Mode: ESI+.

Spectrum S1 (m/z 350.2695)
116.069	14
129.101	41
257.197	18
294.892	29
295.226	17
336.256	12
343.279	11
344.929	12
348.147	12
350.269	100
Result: Low-mass fragments fit 116.069 C5H10NO2+. RT 6.3 min.

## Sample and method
Organism or sample type: Xenorhabdus
Instrument: impact
Preparation in this study: Bacterial culture extracts analysed by UPLC-HRMS on a Bruker impact QTOF instrument.
Study: Xenorhabdus Photorhabdus GoetheUni
